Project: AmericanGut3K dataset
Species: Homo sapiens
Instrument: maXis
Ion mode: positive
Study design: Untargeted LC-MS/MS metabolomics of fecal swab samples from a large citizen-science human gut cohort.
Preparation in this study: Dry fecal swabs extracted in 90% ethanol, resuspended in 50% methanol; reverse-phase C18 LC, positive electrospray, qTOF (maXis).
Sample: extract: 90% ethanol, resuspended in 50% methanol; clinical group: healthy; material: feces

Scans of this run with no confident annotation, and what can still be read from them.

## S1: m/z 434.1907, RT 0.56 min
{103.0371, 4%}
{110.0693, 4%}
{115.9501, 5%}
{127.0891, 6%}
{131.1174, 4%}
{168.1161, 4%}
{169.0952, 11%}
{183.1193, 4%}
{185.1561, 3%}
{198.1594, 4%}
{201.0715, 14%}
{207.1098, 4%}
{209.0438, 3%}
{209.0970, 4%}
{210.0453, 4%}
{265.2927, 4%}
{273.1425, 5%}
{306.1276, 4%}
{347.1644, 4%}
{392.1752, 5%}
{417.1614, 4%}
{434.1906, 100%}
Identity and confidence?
Ion formula probably C25H28N3O2S+. This scan alone may not settle the call.

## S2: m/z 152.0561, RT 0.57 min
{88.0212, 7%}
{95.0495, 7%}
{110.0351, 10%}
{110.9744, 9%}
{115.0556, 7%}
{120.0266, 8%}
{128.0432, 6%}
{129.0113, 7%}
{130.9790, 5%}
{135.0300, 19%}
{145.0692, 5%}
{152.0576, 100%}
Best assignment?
Ion formula C5H6N5O+; adduct and structure open.

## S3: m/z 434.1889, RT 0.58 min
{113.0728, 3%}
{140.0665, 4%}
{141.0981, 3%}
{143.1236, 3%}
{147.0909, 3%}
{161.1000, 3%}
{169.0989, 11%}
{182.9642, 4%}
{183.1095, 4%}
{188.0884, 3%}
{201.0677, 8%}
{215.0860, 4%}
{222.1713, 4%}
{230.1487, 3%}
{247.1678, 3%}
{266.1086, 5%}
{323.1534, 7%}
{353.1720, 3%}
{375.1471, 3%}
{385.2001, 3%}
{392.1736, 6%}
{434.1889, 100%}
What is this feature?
Ion formula probably C25H28N3O2S+. This scan alone may not settle the call.

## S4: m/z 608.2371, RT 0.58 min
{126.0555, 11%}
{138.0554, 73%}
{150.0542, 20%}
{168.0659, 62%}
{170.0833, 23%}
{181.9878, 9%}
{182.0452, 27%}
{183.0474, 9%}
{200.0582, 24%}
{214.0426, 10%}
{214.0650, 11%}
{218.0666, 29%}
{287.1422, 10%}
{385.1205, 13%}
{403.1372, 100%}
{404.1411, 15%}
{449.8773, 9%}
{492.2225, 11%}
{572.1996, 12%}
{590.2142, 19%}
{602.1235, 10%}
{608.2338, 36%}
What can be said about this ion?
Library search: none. No confident formula. Small ions: 168.0659 C8H10NO3+, 138.0554 C7H8NO2+, 126.0555 C6H8NO2+.

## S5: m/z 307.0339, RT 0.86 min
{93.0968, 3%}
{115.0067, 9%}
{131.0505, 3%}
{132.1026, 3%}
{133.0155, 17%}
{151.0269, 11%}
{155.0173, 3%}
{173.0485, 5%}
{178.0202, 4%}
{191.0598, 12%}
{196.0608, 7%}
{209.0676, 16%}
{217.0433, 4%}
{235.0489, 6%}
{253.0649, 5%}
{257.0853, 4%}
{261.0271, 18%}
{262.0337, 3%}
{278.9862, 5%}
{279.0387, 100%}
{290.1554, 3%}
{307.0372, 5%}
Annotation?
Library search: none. No confident formula. Mass differences fit CO to 279.0387, CH2O2 to 261.0271.

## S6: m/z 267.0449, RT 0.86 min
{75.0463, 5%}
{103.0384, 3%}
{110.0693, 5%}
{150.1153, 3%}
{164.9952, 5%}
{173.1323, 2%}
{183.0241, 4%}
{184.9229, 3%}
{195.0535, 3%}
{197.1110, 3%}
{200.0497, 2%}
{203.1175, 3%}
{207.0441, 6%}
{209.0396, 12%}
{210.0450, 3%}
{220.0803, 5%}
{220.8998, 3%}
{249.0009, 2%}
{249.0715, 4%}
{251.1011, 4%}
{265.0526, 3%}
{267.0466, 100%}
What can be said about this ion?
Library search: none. No confident formula.

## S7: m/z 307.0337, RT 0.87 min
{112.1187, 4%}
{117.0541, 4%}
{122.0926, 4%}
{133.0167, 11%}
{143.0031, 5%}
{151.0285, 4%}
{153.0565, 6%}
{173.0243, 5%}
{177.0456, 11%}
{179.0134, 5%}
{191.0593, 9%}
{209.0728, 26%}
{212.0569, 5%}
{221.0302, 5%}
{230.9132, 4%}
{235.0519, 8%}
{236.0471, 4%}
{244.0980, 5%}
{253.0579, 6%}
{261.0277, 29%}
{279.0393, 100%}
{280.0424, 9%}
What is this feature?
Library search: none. Tentative formulas, best first: C11H16ClN2O2S2+ (60% of fragment height). Mass differences fit CO to 279.0393, CH2O2 to 261.0277.

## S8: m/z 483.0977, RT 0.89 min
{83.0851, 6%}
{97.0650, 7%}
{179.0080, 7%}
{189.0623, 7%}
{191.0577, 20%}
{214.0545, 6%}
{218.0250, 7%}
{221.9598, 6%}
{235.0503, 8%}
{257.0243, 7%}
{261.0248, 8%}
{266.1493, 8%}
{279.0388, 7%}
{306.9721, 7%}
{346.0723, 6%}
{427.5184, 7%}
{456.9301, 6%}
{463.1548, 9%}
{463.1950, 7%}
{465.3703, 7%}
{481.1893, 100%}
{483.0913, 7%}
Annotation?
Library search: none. No confident formula. Small ions: 97.0650 C6H9O+, 83.0851 C6H11+.

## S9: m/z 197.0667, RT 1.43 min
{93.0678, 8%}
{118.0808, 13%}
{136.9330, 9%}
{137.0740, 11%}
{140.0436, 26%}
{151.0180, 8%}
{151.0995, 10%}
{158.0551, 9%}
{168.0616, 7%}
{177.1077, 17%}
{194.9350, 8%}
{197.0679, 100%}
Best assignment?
Likely formula C7H8N4O3 ([M+H]+, ion C7H9N4O3+).

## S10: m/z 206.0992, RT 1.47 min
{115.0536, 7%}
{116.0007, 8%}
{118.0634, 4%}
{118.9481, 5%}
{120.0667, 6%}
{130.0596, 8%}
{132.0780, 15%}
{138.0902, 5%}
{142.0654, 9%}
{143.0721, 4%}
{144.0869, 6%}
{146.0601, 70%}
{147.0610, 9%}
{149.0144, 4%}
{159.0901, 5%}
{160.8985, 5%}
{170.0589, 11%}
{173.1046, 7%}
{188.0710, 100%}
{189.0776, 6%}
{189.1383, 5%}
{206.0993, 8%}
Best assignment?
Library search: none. No confident formula. Small ions: 115.0536 C9H7+.

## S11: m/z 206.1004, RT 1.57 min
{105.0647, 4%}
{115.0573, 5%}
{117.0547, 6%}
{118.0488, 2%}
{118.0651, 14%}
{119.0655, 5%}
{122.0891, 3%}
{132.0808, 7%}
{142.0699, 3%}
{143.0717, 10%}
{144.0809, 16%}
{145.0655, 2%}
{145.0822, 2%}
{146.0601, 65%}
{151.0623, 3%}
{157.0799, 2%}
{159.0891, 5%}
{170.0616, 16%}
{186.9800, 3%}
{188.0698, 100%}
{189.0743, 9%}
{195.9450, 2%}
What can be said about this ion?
Ion formula probably C11H13N2O2+. The selected precursor is its M+1 isotope peak.

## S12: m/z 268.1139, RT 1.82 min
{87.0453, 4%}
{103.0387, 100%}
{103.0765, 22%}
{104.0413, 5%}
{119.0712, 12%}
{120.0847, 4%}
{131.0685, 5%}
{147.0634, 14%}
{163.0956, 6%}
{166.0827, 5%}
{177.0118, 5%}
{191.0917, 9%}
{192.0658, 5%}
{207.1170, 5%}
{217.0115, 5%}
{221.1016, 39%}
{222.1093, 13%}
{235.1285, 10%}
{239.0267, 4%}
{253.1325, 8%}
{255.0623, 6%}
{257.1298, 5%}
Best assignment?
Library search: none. No confident formula. Mass differences fit CH2O2 to 222.1093. Small ions: 103.0387 C4H7O3+.

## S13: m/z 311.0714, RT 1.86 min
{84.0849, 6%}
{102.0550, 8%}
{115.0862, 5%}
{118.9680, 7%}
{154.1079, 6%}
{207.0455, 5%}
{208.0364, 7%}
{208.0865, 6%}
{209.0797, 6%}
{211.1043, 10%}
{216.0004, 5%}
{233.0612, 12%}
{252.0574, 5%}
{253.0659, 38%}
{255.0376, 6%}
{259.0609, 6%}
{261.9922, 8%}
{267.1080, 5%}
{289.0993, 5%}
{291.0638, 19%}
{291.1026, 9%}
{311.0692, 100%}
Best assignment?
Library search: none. No confident formula. Mass differences fit HF to 291.0638. Small ions: 102.0550 C4H8NO2+.

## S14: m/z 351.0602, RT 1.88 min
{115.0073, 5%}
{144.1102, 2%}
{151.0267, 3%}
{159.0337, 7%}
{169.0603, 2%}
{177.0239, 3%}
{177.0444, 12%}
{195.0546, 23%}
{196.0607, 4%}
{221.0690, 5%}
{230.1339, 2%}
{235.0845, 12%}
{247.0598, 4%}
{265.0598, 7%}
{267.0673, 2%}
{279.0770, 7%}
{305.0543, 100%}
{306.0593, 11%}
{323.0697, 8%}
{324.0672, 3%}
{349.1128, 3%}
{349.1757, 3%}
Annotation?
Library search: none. Tentative formulas, best first: C10H15N4O8S+ (77% of fragment height). Mass differences fit CH2O2 to 305.0543.

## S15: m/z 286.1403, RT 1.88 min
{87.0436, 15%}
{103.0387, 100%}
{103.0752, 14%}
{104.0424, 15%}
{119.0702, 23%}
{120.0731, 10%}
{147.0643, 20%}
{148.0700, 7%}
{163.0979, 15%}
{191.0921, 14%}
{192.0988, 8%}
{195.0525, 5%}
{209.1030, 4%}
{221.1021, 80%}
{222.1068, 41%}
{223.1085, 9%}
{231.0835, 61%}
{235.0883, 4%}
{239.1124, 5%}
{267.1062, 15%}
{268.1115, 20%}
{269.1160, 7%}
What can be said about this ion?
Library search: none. No confident formula. Small ions: 119.0702 C5H11O3+, 103.0387 C4H7O3+, 87.0436 C4H7O2+.
